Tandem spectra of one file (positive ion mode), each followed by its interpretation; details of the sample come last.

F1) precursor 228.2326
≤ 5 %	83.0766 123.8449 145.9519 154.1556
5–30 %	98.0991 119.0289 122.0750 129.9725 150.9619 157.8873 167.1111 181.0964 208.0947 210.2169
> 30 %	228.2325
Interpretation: The ion is C14H30NO+. This scan alone may not settle the call. Observed at 375 s.

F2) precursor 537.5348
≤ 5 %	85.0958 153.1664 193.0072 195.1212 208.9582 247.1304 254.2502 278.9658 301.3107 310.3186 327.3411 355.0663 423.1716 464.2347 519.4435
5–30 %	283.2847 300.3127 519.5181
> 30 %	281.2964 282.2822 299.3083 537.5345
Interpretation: The ion is C34H69N2O2+. This scan alone may not settle the call. Observed at 448 s.

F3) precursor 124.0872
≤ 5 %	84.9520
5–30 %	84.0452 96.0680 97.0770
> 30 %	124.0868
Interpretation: Ion C6H10N3+, likely [M+H]+ of C6H9N3; structure open. (p = 0.90). Observed at 389 s.
Candidates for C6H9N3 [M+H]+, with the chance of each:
- 0.09 2-(1-cyanoethylamino)propanenitrile, CC(C#N)NC(C)C#N
- 0.04 3,5-Dimethylpyrazin-2-amine, Cc1cnc(N)c(C)n1
- 0.87 none of these
Fragment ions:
- 124.0868 C6H10N3+ (precursor)
- 97.0770 C5H9N2+

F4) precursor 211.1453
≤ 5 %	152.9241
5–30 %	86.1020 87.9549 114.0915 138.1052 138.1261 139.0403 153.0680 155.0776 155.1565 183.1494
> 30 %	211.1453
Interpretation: Tentatively Cyclo(proline-leucine), CC(C)CC1NC(=O)C2CCCN2C1=O or a related isomer (C11H18N2O2, [M+H]+). Observed at 373 s.

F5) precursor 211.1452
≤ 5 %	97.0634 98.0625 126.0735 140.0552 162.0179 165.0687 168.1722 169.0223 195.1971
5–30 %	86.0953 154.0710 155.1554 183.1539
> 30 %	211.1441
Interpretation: The ion is C11H19N2O2+. Observed at 378 s.

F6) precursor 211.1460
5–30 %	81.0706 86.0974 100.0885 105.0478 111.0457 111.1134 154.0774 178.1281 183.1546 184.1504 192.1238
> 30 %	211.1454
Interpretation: The ion is C11H19N2O2+. This scan alone may not settle the call. Observed at 373 s.

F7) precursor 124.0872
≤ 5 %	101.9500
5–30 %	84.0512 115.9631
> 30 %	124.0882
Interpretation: Ion C6H10N3+, likely [M+H]+ of C6H9N3; structure open. Observed at 420 s.

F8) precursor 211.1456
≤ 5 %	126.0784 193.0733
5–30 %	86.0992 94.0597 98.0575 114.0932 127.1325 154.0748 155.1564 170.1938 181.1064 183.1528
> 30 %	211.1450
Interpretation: The ion is C11H19N2O2+. Observed at 370 s.

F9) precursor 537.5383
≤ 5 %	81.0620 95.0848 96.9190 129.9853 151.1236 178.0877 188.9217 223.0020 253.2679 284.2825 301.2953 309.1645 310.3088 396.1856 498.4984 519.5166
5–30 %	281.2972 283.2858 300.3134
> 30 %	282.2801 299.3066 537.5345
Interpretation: Tentatively N-[2-(hexadecanoylamino)ethyl]hexadecanamide, CCCCCCCCCCCCCCCC(=O)NCCNC(=O)CCCCCCCCCCCCCCC or a related isomer (C34H68N2O2, [M+H]+). Class: Fatty Acyls. (p = 0.67). Observed at 449 s.
Candidates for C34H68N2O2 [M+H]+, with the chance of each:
- 0.67 N-[2-(hexadecanoylamino)ethyl]hexadecanamide, CCCCCCCCCCCCCCCC(=O)NCCNC(=O)CCCCCCCCCCCCCCC
- 0.33 none of these
Fragment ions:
- 537.5345 C34H69N2O2+ (precursor)
- 299.3066 C18H39N2O+
- 282.2801 C18H36NO+
- 281.2972 C18H37N2+

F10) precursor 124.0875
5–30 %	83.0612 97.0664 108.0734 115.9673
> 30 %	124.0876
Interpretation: The ion is C6H10N3+. Observed at 384 s.

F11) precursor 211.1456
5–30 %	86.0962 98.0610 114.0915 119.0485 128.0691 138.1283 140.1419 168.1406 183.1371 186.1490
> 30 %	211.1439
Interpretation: Ion C11H19N2O2+, likely [M+H]+ of C11H18N2O2; structure open. Class: Carboxylic acids and derivatives. (p = 0.74). Observed at 365 s.
Candidates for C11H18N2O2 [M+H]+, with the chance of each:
- 0.34 Cyclo(proline-leucine), CC(C)CC1NC(=O)C2CCCN2C1=O
- 0.06 CCCCC1NC(=O)C2CCCN2C1=O
- 0.60 none of these
Fragment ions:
- 211.1439 C11H19N2O2+ (precursor)
- 138.1283 C9H16N+
- 119.0485 C8H7O+
- 114.0915 C6H12NO+
- 98.0610 C5H8NO+
- 86.0962 C5H12N+

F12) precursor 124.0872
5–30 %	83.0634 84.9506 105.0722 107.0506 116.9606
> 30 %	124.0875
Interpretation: Best ion formula, uncertain: C6H10N3+. Observed at 388 s.

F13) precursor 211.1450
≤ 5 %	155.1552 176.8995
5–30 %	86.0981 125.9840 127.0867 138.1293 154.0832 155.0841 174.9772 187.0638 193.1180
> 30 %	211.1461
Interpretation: Ion C11H19N2O2+, likely [M+H]+ of C11H18N2O2; structure open. Observed at 374 s.

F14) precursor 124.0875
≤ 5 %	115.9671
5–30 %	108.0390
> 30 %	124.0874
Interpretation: The ion is C6H10N3+. This scan alone may not settle the call. Observed at 418 s.

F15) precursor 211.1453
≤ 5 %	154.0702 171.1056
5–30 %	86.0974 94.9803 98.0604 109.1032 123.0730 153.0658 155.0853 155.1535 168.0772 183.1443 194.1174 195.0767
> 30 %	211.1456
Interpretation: Tentatively Cyclo(proline-leucine), CC(C)CC1NC(=O)C2CCCN2C1=O or a related isomer (C11H18N2O2, [M+H]+). Observed at 370 s.

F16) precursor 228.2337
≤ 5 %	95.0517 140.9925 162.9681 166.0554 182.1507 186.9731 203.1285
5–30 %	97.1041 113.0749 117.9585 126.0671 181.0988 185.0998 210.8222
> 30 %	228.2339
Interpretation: Best ion formula, uncertain: C14H30NO+. This scan alone may not settle the call. Observed at 373 s.

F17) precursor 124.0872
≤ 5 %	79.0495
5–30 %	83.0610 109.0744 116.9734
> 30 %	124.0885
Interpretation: The ion is C6H10N3+. Observed at 386 s.

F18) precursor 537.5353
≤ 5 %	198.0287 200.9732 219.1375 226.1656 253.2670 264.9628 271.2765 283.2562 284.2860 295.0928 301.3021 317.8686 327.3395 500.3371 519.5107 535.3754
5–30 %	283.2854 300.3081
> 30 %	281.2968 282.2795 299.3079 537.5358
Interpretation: Tentatively N-[2-(hexadecanoylamino)ethyl]hexadecanamide, CCCCCCCCCCCCCCCC(=O)NCCNC(=O)CCCCCCCCCCCCCCC or a related isomer (C34H68N2O2, [M+H]+). Class: Fatty Acyls. (p = 0.65). Observed at 447 s.
Candidates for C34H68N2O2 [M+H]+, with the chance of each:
- 0.65 N-[2-(hexadecanoylamino)ethyl]hexadecanamide, CCCCCCCCCCCCCCCC(=O)NCCNC(=O)CCCCCCCCCCCCCCC
- 0.35 none of these
Fragment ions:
- 537.5358 C34H69N2O2+ (precursor)
- 299.3079 C18H39N2O+
- 282.2795 C18H36NO+
- 281.2968 C18H37N2+

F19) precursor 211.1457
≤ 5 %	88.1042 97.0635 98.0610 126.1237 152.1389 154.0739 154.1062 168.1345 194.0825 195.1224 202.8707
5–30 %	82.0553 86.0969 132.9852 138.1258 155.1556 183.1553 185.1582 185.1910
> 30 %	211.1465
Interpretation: Fragments with one fitting formula: 98.0610 C5H8NO+, 86.0969 C5H12N+. Often a marker: 86.0969 (leucine or isoleucine immonium); isomers are possible. Observed at 382 s.

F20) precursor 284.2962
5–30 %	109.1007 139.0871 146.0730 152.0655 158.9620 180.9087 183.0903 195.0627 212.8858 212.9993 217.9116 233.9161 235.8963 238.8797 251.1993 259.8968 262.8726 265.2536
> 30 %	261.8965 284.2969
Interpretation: Best ion formula, uncertain: C18H38NO+. Some main peaks are unassigned, so the spectrum may be mixed. Observed at 462 s.

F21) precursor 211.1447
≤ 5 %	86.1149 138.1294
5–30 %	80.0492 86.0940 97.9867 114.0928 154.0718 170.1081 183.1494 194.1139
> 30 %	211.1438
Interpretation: The ion is C11H19N2O2+. Observed at 404 s.

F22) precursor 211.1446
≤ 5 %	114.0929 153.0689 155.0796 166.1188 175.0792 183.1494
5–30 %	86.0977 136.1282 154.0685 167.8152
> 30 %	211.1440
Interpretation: Ion C11H19N2O2+, likely [M+H]+ of C11H18N2O2; structure open. Observed at 375 s.

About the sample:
Study organism: Homo sapiens
Instrument: maXis
Preparation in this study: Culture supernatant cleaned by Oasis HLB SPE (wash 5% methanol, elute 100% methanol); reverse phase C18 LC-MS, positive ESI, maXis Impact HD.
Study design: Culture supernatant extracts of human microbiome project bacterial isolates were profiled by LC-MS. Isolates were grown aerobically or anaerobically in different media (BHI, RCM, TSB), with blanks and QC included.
This injection: extract: SPE, 100% methanol elution; method: C18 reverse phase, positive ESI, maXis Impact HD; strain: Parabacteroides goldsteinii CC87F; setting: anaerobic; material: culture supernatant; medium: tryptic soy broth
Title: HMP cultures full set
